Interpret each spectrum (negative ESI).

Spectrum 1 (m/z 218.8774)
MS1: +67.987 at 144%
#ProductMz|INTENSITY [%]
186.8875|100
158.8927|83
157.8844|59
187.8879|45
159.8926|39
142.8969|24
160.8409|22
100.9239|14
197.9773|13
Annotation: Likely inorganic or metal-containing ion. Confidence 0.80. RT = 32.6 min CE 21.5.

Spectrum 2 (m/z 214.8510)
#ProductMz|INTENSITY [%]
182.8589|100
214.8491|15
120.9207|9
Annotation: Likely inorganic or metal-containing ion. This scan alone may not settle the call. Confidence 0.78. The spectrum may be mixed. RT = 32.5 min CE 21.5.

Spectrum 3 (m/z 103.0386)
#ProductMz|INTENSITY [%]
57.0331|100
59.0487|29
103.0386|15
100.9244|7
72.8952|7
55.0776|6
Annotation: Losses from the precursor: CO2 to 59.0487, CH2O2 to 57.0331. RT = 32.5 min CE 21.5.

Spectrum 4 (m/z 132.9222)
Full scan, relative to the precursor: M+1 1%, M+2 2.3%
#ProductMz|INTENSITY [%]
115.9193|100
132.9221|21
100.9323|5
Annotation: Likely inorganic or metal-containing ion. This scan alone may not settle the call. Confidence 0.78. RT = 32.6 min CE 21.5.

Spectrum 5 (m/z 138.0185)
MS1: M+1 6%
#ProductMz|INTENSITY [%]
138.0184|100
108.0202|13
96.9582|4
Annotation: Likely inorganic or metal-containing ion. This scan alone may not settle the call. Confidence 0.78. RT = 32.5 min CE 21.5.

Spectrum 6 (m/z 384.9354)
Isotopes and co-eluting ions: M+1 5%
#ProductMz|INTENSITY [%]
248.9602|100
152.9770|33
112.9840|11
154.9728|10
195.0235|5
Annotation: Likely inorganic or metal-containing ion. Confidence 0.80. RT = 32.5 min CE 21.5.

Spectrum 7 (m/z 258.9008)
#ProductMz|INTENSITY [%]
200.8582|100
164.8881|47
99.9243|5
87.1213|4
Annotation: Likely inorganic or metal-containing ion. This scan alone may not settle the call. Confidence 0.78. RT = 32.5 min CE 21.5.

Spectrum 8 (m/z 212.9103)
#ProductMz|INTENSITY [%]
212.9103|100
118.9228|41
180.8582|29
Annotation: Likely inorganic or metal-containing ion. Confidence 0.80. RT = 32.5 min CE 21.5.

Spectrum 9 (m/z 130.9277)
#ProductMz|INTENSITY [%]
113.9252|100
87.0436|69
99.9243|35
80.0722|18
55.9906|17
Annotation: Likely inorganic or metal-containing ion. Confidence 0.80. The spectrum may be mixed. RT = 32.6 min CE 21.5.

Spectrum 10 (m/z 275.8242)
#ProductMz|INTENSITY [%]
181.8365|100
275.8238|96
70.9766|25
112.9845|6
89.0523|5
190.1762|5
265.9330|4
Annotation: Likely inorganic or metal-containing ion. This scan alone may not settle the call. Confidence 0.78. RT = 32.6 min CE 21.5.

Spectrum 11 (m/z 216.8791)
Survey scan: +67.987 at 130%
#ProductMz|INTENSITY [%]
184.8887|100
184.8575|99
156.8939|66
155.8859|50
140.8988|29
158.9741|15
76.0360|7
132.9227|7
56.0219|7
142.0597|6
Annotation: Likely inorganic or metal-containing ion. Confidence 0.80. RT = 32.5 min CE 21.5.

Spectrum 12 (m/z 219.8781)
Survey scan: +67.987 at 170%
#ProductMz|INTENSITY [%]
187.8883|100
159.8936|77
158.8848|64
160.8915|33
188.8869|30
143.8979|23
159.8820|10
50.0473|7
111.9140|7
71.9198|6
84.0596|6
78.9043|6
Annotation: Likely inorganic or metal-containing ion. Confidence 0.80. RT = 32.5 min CE 21.5.

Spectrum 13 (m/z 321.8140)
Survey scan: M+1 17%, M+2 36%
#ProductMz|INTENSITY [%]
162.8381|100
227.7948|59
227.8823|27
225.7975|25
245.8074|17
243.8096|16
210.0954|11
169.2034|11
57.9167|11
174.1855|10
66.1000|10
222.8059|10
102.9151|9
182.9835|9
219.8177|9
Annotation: Likely inorganic or metal-containing ion. Confidence 0.80. RT = 32.6 min CE 21.5.

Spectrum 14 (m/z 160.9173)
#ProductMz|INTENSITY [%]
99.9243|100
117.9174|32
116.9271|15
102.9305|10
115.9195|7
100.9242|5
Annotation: Likely inorganic or metal-containing ion. Confidence 0.80. The spectrum may be mixed. RT = 32.5 min CE 21.5.

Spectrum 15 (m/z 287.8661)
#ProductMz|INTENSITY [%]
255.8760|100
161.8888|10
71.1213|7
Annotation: Likely inorganic or metal-containing ion. This scan alone may not settle the call. Confidence 0.78. RT = 32.6 min CE 21.5.

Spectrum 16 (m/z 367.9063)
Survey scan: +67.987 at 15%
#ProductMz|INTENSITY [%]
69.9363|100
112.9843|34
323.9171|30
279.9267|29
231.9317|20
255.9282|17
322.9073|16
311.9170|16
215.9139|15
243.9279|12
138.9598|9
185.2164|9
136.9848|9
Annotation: Likely inorganic or metal-containing ion. Confidence 0.80. RT = 32.5 min CE 21.5.

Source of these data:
Species: Solanum lycopersicum
Instrument: Thermo Q Exactive Plus Orbitrap
Preparation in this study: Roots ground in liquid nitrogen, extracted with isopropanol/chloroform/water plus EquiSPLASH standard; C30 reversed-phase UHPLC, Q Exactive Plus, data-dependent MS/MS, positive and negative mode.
Strain: Moneymaker
Method: C30 reversed phase, negative mode
Treatment: control (no waterlogging)
Material: roots
Extract: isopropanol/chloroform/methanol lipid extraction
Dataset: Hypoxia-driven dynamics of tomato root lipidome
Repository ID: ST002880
